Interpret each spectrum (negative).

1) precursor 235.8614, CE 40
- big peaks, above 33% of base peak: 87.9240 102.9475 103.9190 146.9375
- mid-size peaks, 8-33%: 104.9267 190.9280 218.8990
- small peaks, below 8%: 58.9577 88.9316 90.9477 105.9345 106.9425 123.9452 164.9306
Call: Reads as inorganic or metal-containing ion. Estimated probability 0.80. The spectrum may be mixed. Elutes at 4.7 min.

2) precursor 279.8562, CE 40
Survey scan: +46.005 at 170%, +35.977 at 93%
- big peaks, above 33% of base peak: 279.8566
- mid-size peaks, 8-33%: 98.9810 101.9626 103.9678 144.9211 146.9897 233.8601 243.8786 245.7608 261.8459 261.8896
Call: Reads as inorganic or metal-containing ion. Estimated probability 0.80. Elutes at 4.7 min.

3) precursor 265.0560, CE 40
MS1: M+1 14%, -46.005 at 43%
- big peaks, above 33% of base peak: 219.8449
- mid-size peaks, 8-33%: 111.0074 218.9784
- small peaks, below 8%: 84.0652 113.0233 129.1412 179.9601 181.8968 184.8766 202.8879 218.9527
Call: Reads as inorganic or metal-containing ion. Estimated probability 0.80. Elutes at 4.7 min.

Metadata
Species: Edwardsiella tarda
Mass spectrometer: Agilent 6470A
Run details: strain: ATCC 15947; material: Bacterial cells; medium: M9 minimal medium; treatment: exogenous L-arginine; time: 5 h; chromatography: Normal phase; Agilent ZORBAX Eclipse Plus C18 (100 x 2.1 mm, 3.5 µm)
Project: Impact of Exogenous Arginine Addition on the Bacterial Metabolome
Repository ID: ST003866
